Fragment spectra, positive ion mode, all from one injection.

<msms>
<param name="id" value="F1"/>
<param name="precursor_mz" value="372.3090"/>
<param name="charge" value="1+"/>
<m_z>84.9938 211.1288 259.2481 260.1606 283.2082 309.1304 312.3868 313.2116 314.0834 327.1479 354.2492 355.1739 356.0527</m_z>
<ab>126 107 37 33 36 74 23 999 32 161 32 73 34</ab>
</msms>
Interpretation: Ion formula probably C21H42NO4+. Some main peaks are unassigned, so the spectrum may be mixed. Retention 11.3 min.

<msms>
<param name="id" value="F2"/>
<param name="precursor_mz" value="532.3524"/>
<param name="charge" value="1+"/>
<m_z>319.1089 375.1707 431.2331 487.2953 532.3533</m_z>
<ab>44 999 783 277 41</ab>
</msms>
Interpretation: Precursor loses C2H7N to 487.2953. Candidate ion formulas, none certain: C31H51NO4P+ 0.37. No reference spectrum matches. Retention 11.4 min.

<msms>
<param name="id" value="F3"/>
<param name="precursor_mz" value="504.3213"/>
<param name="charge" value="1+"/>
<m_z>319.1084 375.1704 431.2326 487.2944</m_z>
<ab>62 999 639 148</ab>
<annotation>"C17H20O4P+" "C21H28O4P+" "C25H36O4P+ (loss of C4H11N)" "C29H44O4P+ (loss of NH3)"</annotation>
</msms>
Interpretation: Ion formula probably C29H47NO4P+. Retention 11.5 min.
Chance of each structure for C29H43O4P [M+NH4]+: CC(C)(C)c1cc2c(c(C(C)(C)C)c1)OP(=O)(O)Oc1c(cc(C(C)(C)C)cc1C(C)(C)C)C2: 0.39; something else: 0.61

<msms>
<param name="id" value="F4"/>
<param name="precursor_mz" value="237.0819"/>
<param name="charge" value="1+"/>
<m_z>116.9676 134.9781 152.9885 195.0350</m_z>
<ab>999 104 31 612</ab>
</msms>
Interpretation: Likely calcium adduct ion: CaC8H21O3S+. Retention 11.5 min.

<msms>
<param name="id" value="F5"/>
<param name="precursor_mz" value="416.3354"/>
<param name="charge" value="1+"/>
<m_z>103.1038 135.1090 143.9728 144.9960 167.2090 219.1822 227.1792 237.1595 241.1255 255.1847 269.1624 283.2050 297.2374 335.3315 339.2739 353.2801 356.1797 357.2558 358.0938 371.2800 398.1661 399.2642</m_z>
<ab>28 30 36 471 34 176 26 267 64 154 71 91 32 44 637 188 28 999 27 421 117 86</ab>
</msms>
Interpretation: Ion formula probably C23H46NO5+. This scan alone may not settle the call. Retention 11.5 min.

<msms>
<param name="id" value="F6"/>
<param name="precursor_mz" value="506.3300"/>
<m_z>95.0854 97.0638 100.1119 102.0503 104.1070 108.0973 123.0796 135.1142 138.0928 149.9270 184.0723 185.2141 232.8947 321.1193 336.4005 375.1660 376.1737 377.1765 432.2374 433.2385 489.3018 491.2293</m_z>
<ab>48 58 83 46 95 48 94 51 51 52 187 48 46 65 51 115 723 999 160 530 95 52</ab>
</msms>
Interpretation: Fragments with one fitting formula: 104.1070 C5H14NO+, 100.1119 C6H14N+. Formula: undetermined. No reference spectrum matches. Retention 11.6 min.

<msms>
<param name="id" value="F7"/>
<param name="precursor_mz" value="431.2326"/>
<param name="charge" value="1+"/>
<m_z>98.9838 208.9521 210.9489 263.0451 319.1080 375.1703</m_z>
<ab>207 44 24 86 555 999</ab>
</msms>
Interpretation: Precursor loses C4H8 to 375.1703. Candidate ion formulas, none certain: C25H36O4P+ 0.36. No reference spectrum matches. Retention 11.7 min.

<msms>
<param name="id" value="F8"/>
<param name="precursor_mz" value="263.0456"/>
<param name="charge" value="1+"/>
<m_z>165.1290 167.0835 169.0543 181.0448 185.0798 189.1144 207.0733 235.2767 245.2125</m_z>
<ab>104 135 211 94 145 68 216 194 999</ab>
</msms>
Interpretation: Ion formula probably C13H12O4P+. This scan alone may not settle the call. Some main peaks are unassigned, so the spectrum may be mixed. Retention 11.9 min.

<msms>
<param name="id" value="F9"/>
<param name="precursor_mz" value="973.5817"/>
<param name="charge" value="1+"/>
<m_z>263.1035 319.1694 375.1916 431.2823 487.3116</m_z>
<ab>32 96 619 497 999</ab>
<annotation>"" "C22H23O2+" "" "C23H45O3P2+" ""</annotation>
</msms>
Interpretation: Ion formula probably C58H87O8P2+. This scan alone may not settle the call. Retention 11.9 min.
Chance of each structure for C29H43O4P [2M+H]+: CC(C)(C)c1cc2c(c(C(C)(C)C)c1)OP(=O)(O)Oc1c(cc(C(C)(C)C)cc1C(C)(C)C)C2: 0.30; something else: 0.70

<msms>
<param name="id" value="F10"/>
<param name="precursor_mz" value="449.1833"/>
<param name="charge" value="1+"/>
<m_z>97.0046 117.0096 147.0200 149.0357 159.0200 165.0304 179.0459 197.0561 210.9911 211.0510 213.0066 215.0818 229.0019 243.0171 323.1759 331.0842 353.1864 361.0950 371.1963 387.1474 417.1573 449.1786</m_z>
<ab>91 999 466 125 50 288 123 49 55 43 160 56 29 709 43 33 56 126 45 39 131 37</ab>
<annotation>"CH6O3P+" "" "C5H8O3P+" "C5H10O3P+" "C6H8O3P+" "C5H10O4P+" "C6H12O4P+" "" "C5H9O5P2+" "C10H12O3P+" "C5H11O5P2+" "C10H16O3P+" "" "C6H13O6P2+" "C18H28O3P+" "" "C19H30O4P+ (loss of CH5O3P)" "C15H23O6P2+ (loss of C5H12O)" "" "" "C19H31O6P2+ (loss of CH4O)" "precursor"</annotation>
</msms>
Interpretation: Ion formula probably C20H35O7P2+. Retention 12.1 min.

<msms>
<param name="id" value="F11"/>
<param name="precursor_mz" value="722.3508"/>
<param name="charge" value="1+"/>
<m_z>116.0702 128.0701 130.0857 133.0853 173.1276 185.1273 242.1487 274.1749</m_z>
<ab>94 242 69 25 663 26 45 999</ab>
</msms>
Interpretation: Fragments with one fitting formula: 130.0857 C6H12NO2+, 128.0701 C6H10NO2+, 116.0702 C5H10NO2+. Formula: undetermined. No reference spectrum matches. Retention 12.2 min.

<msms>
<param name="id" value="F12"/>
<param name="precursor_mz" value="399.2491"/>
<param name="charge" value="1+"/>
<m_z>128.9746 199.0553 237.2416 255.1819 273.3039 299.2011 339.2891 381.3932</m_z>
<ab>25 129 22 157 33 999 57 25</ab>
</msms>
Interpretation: Composition C18H40O7P+; not identified further. This scan alone may not settle the call. Retention 12.3 min.

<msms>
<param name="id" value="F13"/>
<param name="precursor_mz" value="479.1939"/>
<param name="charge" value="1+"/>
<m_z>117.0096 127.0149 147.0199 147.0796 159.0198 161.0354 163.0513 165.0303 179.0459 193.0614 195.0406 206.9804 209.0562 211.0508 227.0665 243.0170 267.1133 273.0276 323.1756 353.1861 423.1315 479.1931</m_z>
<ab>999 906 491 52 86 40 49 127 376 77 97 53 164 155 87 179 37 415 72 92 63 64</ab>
<annotation>"" "C2H8O4P+" "C5H8O3P+" "C10H11O+" "C6H8O3P+" "C6H10O3P+" "C6H12O3P+" "C5H10O4P+" "C6H12O4P+" "C7H14O4P+" "C6H12O5P+" "C2H9O7P2+" "C7H14O5P+" "C10H12O3P+" "" "C6H13O6P2+" "" "C7H15O7P2+" "C18H28O3P+" "C19H30O4P+" "C17H29O8P2+ (loss of C4H8)" "precursor"</annotation>
</msms>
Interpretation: Likely formula C21H36O8P2 ([M+H]+, ion C21H37O8P2+). Retention 12.4 min.
Chance of each structure for C21H36O8P2 [M+H]+: COP(=O)(OC)OCC1(CO)COP(Oc2ccc(C(C)(C)C)cc2C(C)(C)C)OC1 (in silico): 0.13; something else: 0.87

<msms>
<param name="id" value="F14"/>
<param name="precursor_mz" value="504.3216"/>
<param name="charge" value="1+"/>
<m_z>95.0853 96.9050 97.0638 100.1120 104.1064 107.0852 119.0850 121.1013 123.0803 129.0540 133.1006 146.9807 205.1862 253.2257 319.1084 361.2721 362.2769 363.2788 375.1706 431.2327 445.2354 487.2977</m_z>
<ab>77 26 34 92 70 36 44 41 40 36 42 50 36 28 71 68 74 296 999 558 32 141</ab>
<annotation>"C7H11+" "" "" "" "" "" "C9H11+" "C9H13+" "C8H11O+" "" "C10H13+" "" "" "" "C17H20O4P+" "" "" "" "C21H28O4P+" "C25H36O4P+ (loss of C4H11N)" "" "C29H44O4P+ (loss of NH3)"</annotation>
</msms>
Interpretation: Ion formula probably C29H47NO4P+. Retention 12.5 min.
Chance of each structure for C29H43O4P [M+NH4]+: CC(C)(C)c1cc2c(c(C(C)(C)C)c1)OP(=O)(O)Oc1c(cc(C(C)(C)C)cc1C(C)(C)C)C2: 0.29; COP1(=O)Oc2c(cc(C(C)(C)C)cc2C(C)(C)C)-c2cc(C(C)(C)C)cc(C(C)(C)C)c2O1: 0.04; something else: 0.67

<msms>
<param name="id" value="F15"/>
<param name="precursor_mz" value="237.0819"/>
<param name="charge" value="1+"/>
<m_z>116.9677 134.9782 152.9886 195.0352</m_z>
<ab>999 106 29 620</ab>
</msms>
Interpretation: Likely calcium adduct ion: CaC8H21O3S+. Retention 12.6 min.

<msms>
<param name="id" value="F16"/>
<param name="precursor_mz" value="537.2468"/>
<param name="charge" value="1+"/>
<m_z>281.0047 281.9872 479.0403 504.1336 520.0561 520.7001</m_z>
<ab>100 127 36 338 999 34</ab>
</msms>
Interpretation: Reads as siloxane background ion. This scan alone may not settle the call. Retention 12.6 min.

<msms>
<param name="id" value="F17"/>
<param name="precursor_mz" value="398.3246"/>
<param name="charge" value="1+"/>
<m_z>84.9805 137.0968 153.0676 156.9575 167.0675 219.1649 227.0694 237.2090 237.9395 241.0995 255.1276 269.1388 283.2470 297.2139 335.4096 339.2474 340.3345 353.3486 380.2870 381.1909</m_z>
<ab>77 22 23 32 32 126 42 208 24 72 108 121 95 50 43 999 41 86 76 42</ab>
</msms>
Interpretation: Composition C23H44NO4+; not identified further. This scan alone may not settle the call. Some main peaks are unassigned, so the spectrum may be mixed. Retention 12.7 min.

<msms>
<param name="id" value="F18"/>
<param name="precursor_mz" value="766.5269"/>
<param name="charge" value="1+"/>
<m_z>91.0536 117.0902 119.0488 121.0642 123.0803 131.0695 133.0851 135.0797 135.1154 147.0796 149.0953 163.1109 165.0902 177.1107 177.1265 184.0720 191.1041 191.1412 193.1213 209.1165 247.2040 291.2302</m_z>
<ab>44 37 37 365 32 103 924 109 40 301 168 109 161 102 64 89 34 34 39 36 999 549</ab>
<annotation>"C7H7+" "" "" "C8H9O+" "" "C6H11O3+" "C6H13O3+" "C9H11O+" "C10H15+" "C10H11O+" "C10H13O+" "C11H15O+" "C10H13O2+" "C8H17O4+" "C12H17O+" "" "" "" "" "" "C17H27O+" "C19H31O2+"</annotation>
</msms>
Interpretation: Tentatively CCCCCCCCCc1ccc(OCCOCCOCCOCCOCCOCCOCCOCCOCCOCCOCCOCCO)cc1 or a related isomer (C39H72O13, [M+NH4]+). Class: Phenol ethers. Retention 12.7 min.
Chance of each structure for C39H72O13 [M+NH4]+: CCCCCCCCCc1ccc(OCCOCCOCCOCCOCCOCCOCCOCCOCCOCCOCCOCCO)cc1: 0.28; CCC(C)CCC(CC)c1ccc(OCCOCCOCCOCCOCCOCCOCCOCCOCCOCCOCCOCCO)cc1: 0.04; CCCCCCC(C)(C)c1ccc(OCCOCCOCCOCCOCCOCCOCCOCCOCCOCCOCCOCCO)cc1: 0.03; something else: 0.65

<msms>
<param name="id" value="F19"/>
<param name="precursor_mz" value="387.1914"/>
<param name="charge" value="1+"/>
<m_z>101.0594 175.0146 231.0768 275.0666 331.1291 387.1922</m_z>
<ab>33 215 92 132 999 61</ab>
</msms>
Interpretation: Precursor loses C4H8 to 331.1291. Candidate ion formulas, none certain: C19H32O6P+ 0.44. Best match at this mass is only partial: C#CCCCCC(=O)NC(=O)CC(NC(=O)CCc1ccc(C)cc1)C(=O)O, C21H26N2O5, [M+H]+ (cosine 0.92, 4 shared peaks). Retention 12.8 min.

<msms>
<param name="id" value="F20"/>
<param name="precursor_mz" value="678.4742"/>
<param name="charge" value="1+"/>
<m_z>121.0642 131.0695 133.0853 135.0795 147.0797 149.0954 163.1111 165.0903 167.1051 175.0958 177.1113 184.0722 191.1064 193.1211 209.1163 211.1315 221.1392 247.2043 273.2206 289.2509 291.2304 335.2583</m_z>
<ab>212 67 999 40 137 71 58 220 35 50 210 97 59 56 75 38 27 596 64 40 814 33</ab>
<annotation>"C8H9O+" "C6H11O3+" "C6H13O3+" "" "C10H11O+" "C10H13O+" "C11H15O+" "C10H13O2+" "" "C8H15O4+" "C8H17O4+" "" "C12H15O2+" "C12H17O2+" "C12H17O3+" "" "" "C17H27O+" "C19H29O+" "" "C19H31O2+" ""</annotation>
</msms>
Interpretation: Tentatively CCCCCCCCCc1ccc(OCCOCCOCCOCCOCCOCCOCCOCCOCCOCCO)cc1 or a related isomer (C35H64O11, [M+NH4]+). Class: Phenol ethers. Retention 12.9 min.
Chance of each structure for C35H64O11 [M+NH4]+: CCCCCCCCCc1ccc(OCCOCCOCCOCCOCCOCCOCCOCCOCCOCCO)cc1: 0.19; CC(C)CC(C)CC(C)c1ccc(OCCOCCOCCOCCOCCOCCOCCOCCOCCOCCO)cc1: 0.06; CCC(C)CCC(CC)c1ccc(OCCOCCOCCOCCOCCOCCOCCOCCOCCOCCO)cc1: 0.06; CCCCCCC(C)(C)c1ccc(OCCOCCOCCOCCOCCOCCOCCOCCOCCOCCO)cc1: 0.04; CC(C)CCCCCCc1ccc(OCCOCCOCCOCCOCCOCCOCCOCCOCCOCCO)cc1: 0.03; something else: 0.62

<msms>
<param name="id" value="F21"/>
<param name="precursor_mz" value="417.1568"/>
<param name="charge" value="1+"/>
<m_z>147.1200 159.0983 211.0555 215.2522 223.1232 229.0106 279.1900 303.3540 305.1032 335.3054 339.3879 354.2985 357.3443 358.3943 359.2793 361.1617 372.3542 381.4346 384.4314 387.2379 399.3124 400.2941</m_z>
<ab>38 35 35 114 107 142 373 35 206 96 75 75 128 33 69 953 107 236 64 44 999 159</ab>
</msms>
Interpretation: Ion formula probably C19H31O6P2+. This scan alone may not settle the call. Some main peaks are unassigned, so the spectrum may be mixed. Retention 13.0 min.

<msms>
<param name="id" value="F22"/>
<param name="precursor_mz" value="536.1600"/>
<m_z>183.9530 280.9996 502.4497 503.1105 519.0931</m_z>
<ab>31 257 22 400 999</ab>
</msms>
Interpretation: Reads as siloxane background ion. This scan alone may not settle the call. Retention 13.0 min.

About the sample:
Sample origin: Mus musculus
Mass spectrometer: LTQ Orbitrap Velos
Sample: method: lipidomics LC-MS/MS positive mode, LTQ Orbitrap Velos; time: 1 days; material: lung
Study: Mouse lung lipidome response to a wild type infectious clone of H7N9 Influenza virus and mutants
